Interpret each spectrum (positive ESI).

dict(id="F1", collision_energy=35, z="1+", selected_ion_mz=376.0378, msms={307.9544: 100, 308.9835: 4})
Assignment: Ion formula C15H17Cl3N3O2+; adduct and structure open. A better scan would help confirm this. Some main peaks are unassigned, so the spectrum may be mixed. Observed at 2783 s.

dict(id="F2", collision_energy=35, z="1+", selected_ion_mz=376.0379, msms={307.9732: (100, "C10H9Cl3N3O2+ (loss of C5H8)"), 308.9236: 6})
Assignment: Likely Prochloraz, CCCN(CCOc1c(Cl)cc(Cl)cc1Cl)C(=O)n1ccnc1 (C15H16Cl3N3O2, [M+H]+). A better scan would help confirm this. Observed at 2784 s.
Possible structures for C15H16Cl3N3O2 [M+H]+ (probability): Prochloraz, CCCN(CCOc1c(Cl)cc(Cl)cc1Cl)C(=O)n1ccnc1, p=81% | something else, p=19%

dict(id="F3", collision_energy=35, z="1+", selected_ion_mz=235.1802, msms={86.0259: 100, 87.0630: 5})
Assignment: Ion formula probably C14H23N2O+. Some main peaks are unassigned, so the spectrum may be mixed. Observed at 2786 s.

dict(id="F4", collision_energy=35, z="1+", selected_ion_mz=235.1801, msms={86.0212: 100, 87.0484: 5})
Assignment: Ion formula probably C14H23N2O+. Some main peaks are unassigned, so the spectrum may be mixed. Observed at 2789 s.

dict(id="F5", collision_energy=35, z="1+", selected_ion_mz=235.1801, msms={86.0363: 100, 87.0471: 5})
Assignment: Ion formula probably C14H23N2O+. Some main peaks are unassigned, so the spectrum may be mixed. Observed at 2792 s.

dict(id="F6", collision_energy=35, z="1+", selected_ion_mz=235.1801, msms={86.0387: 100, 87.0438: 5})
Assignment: Ion formula probably C14H23N2O+. Some main peaks are unassigned, so the spectrum may be mixed. Observed at 2793 s.

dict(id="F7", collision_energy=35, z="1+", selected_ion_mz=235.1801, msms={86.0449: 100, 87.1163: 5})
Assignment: Ion formula probably C14H23N2O+. Some main peaks are unassigned, so the spectrum may be mixed. Observed at 2795 s.

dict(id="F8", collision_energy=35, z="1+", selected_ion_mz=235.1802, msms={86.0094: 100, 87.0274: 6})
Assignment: Ion formula probably C14H23N2O+. Some main peaks are unassigned, so the spectrum may be mixed. Observed at 2796 s.

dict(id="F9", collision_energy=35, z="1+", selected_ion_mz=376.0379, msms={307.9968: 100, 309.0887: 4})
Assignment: Ion formula probably C15H17Cl3N3O2+. Some main peaks are unassigned, so the spectrum may be mixed. Observed at 2801 s.

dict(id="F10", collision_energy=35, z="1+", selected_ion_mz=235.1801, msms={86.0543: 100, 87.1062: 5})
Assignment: Ion formula probably C14H23N2O+. Some main peaks are unassigned, so the spectrum may be mixed. Observed at 2803 s.

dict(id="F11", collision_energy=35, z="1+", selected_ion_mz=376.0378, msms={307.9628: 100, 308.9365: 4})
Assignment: Ion formula probably C15H17Cl3N3O2+. A better scan would help confirm this. Some main peaks are unassigned, so the spectrum may be mixed. Observed at 2805 s.

dict(id="F12", collision_energy=35, z="1+", selected_ion_mz=376.0379, msms={307.9761: (100, "C10H9Cl3N3O2+ (loss of C5H8)"), 308.9696: 6})
Assignment: Likely Prochloraz, CCCN(CCOc1c(Cl)cc(Cl)cc1Cl)C(=O)n1ccnc1 (C15H16Cl3N3O2, [M+H]+). A better scan would help confirm this. Observed at 2806 s.
Possible structures for C15H16Cl3N3O2 [M+H]+ (probability): Prochloraz, CCCN(CCOc1c(Cl)cc(Cl)cc1Cl)C(=O)n1ccnc1, p=83% | something else, p=17%

dict(id="F13", collision_energy=35, z="1+", selected_ion_mz=1123.6781, msms={1065.6176: (100, "C58H86N6NaO11+ (loss of C2H6N2)"), 1066.6316: 58, 1105.6366: 24, 1106.6174: 14, 1067.6400: 9, 994.5342: (8, "C52H73N7NaO11+"), 995.5396: (4, "C53H76N6NaO11+"), 1038.5771: 4, 1095.6765: 3, 1037.5435: 3, 1107.5718: 3, 863.5868: 3, 1096.6281: 2})
Assignment: Ion formula probably C60H92N8NaO11+. Observed at 2807 s.
Possible structures for C60H92N8O11 [M+Na]+ (probability): Aureobasidin A, CCC(C)C1NC(=O)C2CCCN2C(=O)C(Cc2ccccc2)N(C)C(=O)C(Cc2ccccc2)NC(=O)C(C(C)C)N(C)C(=O)C(C(C)CC)OC(=O)C(C(C)(C)O)N(C)C(=O)C(CC(C)C)NC(=O)C(C(C)C)N(C)C1=O, p=30% | something else, p=70%

dict(id="F14", collision_energy=35, z="1+", selected_ion_mz=235.1802, msms={86.0024: 100, 87.1159: (5, "C6H15+")})
Assignment: Ion formula probably C14H23N2O+. Observed at 2808 s.

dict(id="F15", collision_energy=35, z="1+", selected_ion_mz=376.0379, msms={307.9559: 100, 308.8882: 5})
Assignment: Ion formula probably C15H17Cl3N3O2+. A better scan would help confirm this. Some main peaks are unassigned, so the spectrum may be mixed. Observed at 2808 s.

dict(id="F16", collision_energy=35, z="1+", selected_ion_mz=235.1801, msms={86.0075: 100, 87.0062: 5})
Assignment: Ion formula probably C14H23N2O+. Some main peaks are unassigned, so the spectrum may be mixed. Observed at 2809 s.

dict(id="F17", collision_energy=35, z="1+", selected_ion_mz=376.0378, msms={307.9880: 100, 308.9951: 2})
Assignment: Likely Prochloraz, CCCN(CCOc1c(Cl)cc(Cl)cc1Cl)C(=O)n1ccnc1 (C15H16Cl3N3O2, [M+H]+). A better scan would help confirm this. Observed at 2809 s.
Possible structures for C15H16Cl3N3O2 [M+H]+ (probability): Prochloraz, CCCN(CCOc1c(Cl)cc(Cl)cc1Cl)C(=O)n1ccnc1, p=83% | something else, p=17%

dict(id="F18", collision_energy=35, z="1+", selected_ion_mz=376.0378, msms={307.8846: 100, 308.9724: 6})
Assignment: Ion formula probably C15H17Cl3N3O2+. A better scan would help confirm this. Some main peaks are unassigned, so the spectrum may be mixed. Observed at 2811 s.

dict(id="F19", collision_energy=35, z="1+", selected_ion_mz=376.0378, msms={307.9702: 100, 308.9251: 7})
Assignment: Ion formula probably C15H17Cl3N3O2+. A better scan would help confirm this. Some main peaks are unassigned, so the spectrum may be mixed. Observed at 2812 s.

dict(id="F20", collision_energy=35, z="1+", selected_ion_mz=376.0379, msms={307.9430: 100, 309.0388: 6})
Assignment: Ion formula probably C15H17Cl3N3O2+. A better scan would help confirm this. Some main peaks are unassigned, so the spectrum may be mixed. Observed at 2814 s.

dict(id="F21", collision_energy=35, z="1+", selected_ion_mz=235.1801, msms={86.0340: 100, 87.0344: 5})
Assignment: Ion formula probably C14H23N2O+. Some main peaks are unassigned, so the spectrum may be mixed. Observed at 2815 s.

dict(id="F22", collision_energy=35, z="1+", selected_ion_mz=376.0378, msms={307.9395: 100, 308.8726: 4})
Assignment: Ion formula probably C15H17Cl3N3O2+. A better scan would help confirm this. Some main peaks are unassigned, so the spectrum may be mixed. Observed at 2816 s.

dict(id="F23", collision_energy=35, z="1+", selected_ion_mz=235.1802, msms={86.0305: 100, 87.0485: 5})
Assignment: Ion formula probably C14H23N2O+. Some main peaks are unassigned, so the spectrum may be mixed. Observed at 2817 s.

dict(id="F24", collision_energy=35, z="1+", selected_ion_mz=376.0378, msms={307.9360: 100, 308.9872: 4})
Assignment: Ion formula probably C15H17Cl3N3O2+. A better scan would help confirm this. Some main peaks are unassigned, so the spectrum may be mixed. Observed at 2817 s.

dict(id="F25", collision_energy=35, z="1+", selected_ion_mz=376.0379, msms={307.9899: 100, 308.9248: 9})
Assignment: Likely Prochloraz, CCCN(CCOc1c(Cl)cc(Cl)cc1Cl)C(=O)n1ccnc1 (C15H16Cl3N3O2, [M+H]+). A better scan would help confirm this. Observed at 2819 s.
Possible structures for C15H16Cl3N3O2 [M+H]+ (probability): Prochloraz, CCCN(CCOc1c(Cl)cc(Cl)cc1Cl)C(=O)n1ccnc1, p=83% | something else, p=17%

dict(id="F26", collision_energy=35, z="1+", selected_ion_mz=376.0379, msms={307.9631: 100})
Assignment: Ion formula probably C15H17Cl3N3O2+. A better scan would help confirm this. Some main peaks are unassigned, so the spectrum may be mixed. Observed at 2820 s.

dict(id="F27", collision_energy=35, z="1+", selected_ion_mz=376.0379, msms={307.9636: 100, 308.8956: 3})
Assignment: Ion formula probably C15H17Cl3N3O2+. A better scan would help confirm this. Some main peaks are unassigned, so the spectrum may be mixed. Observed at 2822 s.

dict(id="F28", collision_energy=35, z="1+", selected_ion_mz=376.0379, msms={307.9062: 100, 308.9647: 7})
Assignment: Ion formula probably C15H17Cl3N3O2+. A better scan would help confirm this. Some main peaks are unassigned, so the spectrum may be mixed. Observed at 2823 s.

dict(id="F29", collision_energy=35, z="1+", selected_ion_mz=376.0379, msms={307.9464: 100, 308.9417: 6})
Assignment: Ion formula probably C15H17Cl3N3O2+. A better scan would help confirm this. Some main peaks are unassigned, so the spectrum may be mixed. Observed at 2825 s.

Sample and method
Study organism: Cucurbita maxima
MS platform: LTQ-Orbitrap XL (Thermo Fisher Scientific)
Sample metadata: isolate: KDRI2022_SE67_CM0001; tissue: fruit; organism: Cucurbita maxima
Study: LC-MS analysis of boiled squash
